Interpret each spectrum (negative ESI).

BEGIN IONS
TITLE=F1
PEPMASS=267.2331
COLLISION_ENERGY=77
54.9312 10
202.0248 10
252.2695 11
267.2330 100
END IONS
Ion formula probably C17H31O2-. It comes off at 7.1 min.

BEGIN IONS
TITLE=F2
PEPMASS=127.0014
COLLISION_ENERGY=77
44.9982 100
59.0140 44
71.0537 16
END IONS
Probably not a sample metabolite as such: salt cluster ion, C3H4O4Na-. This scan alone may not settle the call. Confidence 0.95. It comes off at 7.0 min.

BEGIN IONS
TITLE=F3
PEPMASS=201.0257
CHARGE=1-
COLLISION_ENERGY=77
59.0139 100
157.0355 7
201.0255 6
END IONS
Ranked ion formulas (unconfirmed): C5H13O4S2-, score 0.19. It comes off at 7.1 min.

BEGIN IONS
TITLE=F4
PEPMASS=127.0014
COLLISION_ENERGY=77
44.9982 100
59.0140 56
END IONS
Probably not a sample metabolite as such: salt cluster ion, C3H4O4Na-. Confidence 0.97. It comes off at 7.1 min.

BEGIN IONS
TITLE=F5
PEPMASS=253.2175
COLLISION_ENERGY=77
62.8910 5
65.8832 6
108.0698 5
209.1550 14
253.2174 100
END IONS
A weak lead: FA 16:1, C16H30O2, [M-H]-. It comes off at 6.9 min.

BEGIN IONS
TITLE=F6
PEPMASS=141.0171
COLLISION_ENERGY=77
59.0139 100 C2H3O2- (loss of C2H3NaO2)
END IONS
Ion formula probably C4H6NaO4-. This ion alone may not settle the call. Confidence 0.86. It comes off at 7.1 min.

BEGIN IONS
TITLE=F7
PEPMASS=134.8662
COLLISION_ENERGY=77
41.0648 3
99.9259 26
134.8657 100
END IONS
Reads as inorganic or metal-containing ion. This scan alone may not settle the call. Confidence 0.78. The spectrum may be mixed. It comes off at 7.0 min.

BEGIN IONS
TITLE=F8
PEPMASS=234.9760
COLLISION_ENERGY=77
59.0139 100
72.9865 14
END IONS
Reads as inorganic or metal-containing ion. This scan alone may not settle the call. Confidence 0.78. It comes off at 7.1 min.

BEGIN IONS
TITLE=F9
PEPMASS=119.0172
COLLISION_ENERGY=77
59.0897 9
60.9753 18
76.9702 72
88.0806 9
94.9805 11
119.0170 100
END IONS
Reads as inorganic or metal-containing ion. Confidence 0.80. The spectrum may be mixed. It comes off at 7.0 min.

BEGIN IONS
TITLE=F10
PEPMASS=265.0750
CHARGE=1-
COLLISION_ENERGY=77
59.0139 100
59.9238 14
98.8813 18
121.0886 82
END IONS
Composition C10H17O6S-; not identified further. This scan alone may not settle the call. Some main peaks are unassigned, so the spectrum may be mixed. It comes off at 6.9 min.

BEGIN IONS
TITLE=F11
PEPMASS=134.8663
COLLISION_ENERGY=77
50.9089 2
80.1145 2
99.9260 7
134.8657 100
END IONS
Reads as inorganic or metal-containing ion. This scan alone may not settle the call. Confidence 0.78. The spectrum may be mixed. It comes off at 7.1 min.

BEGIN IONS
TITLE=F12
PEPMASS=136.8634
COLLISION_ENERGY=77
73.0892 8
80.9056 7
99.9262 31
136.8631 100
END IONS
Reads as inorganic or metal-containing ion. This scan alone may not settle the call. Confidence 0.77. The spectrum may be mixed. It comes off at 6.9 min.

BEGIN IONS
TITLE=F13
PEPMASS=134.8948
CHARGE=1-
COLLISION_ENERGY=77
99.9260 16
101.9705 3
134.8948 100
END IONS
Reads as inorganic or metal-containing ion. This scan alone may not settle the call. Confidence 0.78. It comes off at 7.1 min.

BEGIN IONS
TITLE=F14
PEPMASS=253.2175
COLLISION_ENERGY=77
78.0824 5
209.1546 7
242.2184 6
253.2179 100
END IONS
Ion C16H29O2-, likely [M-H]- of C16H30O2; structure open. It comes off at 7.1 min.

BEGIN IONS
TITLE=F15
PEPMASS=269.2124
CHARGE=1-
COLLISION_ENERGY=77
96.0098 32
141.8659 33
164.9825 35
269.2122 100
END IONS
Ion formula probably C16H29O3-. It comes off at 7.0 min.

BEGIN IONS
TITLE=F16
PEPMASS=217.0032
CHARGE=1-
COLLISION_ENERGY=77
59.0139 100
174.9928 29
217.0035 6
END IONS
Losses from the precursor: C2H2O to 174.9928. Ranked ion formulas (unconfirmed): C4H11O6P2-, score 0.23. It comes off at 7.1 min.

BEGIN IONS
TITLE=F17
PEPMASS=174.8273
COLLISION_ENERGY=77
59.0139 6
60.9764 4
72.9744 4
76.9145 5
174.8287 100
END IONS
Reads as inorganic or metal-containing ion. Confidence 0.65. It comes off at 7.1 min.

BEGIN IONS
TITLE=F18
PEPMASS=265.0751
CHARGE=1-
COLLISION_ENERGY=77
59.0139 100 C2H3O2-
81.8891 16
94.0859 17
126.8515 16
195.9705 20
247.0283 18
END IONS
Ion formula probably C10H17O6S-. Confidence 0.51. It comes off at 7.1 min.

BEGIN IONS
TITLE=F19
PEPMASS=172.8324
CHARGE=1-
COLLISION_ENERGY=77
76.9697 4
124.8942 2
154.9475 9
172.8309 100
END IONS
Reads as inorganic or metal-containing ion. This scan alone may not settle the call. Confidence 0.78. It comes off at 7.1 min.

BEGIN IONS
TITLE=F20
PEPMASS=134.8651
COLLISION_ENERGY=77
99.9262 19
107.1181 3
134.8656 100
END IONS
Reads as inorganic or metal-containing ion. This scan alone may not settle the call. Confidence 0.78. The spectrum may be mixed. It comes off at 7.1 min.

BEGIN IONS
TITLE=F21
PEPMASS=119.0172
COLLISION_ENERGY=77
60.9754 13 CHOS- (loss of C3H6O)
76.9702 74 CHO2S- (loss of C3H6)
88.8734 8
119.0172 100 precursor
END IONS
Composition C4H7O2S-; not identified further. This scan alone may not settle the call. Confidence 0.90. The spectrum may be mixed. It comes off at 7.0 min.
Possible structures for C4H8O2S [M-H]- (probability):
- 3-(Methylthio)propionic acid, CSCCC(=O)O (23%)
- something else (77%)

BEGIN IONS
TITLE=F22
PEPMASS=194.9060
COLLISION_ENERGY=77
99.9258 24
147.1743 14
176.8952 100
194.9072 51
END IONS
Reads as inorganic or metal-containing ion. This scan alone may not settle the call. Confidence 0.78. It comes off at 6.9 min.

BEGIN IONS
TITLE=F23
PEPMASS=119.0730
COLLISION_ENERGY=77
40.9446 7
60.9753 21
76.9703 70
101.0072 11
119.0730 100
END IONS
Reads as inorganic or metal-containing ion. Confidence 0.80. The spectrum may be mixed. It comes off at 7.0 min.

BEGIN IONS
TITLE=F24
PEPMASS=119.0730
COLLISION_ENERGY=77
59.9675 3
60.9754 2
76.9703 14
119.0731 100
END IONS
Reads as inorganic or metal-containing ion. Confidence 0.80. It comes off at 7.1 min.

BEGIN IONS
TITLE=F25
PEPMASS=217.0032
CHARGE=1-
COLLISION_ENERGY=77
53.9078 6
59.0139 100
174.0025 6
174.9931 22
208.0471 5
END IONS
Losses from the precursor: C2H2O to 174.9931. Ranked ion formulas (unconfirmed): C4H11O6P2-, score 0.25; C5H5N4O4S-, score 0.15. It comes off at 7.0 min.

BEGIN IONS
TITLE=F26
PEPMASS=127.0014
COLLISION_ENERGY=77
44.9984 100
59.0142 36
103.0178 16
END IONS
Probably not a sample metabolite as such: salt cluster ion, C3H4O4Na-. This scan alone may not settle the call. Confidence 0.95. It comes off at 7.0 min.

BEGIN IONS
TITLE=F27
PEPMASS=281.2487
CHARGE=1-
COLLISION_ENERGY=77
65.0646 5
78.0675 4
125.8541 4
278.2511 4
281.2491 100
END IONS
Composition C18H33O2-; not identified further. It comes off at 7.0 min.

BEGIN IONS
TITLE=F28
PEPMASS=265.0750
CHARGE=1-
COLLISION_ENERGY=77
59.0139 100 C2H3O2-
93.0051 19
128.9893 20
141.9352 18
END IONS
Ion C10H17O6S-, likely [M-H]- of C10H18O6S; structure open. This scan alone may not settle the call. Confidence 0.80. It comes off at 7.0 min.

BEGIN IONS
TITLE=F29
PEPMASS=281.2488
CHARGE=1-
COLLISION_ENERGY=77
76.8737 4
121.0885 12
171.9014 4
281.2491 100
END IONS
Composition C18H33O2-; not identified further. It comes off at 6.9 min.

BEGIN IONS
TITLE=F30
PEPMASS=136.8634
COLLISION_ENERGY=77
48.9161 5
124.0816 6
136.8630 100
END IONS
Reads as inorganic or metal-containing ion. This scan alone may not settle the call. Confidence 0.77. The spectrum may be mixed. It comes off at 7.1 min.

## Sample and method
Sample origin: Escherichia coli
Mass spectrometer: Thermo Orbitrap Exploris 240
Time: 2 h
Material: bacterial cell pellet
Treatment: untreated growth control
Strain: clinical isolate
Run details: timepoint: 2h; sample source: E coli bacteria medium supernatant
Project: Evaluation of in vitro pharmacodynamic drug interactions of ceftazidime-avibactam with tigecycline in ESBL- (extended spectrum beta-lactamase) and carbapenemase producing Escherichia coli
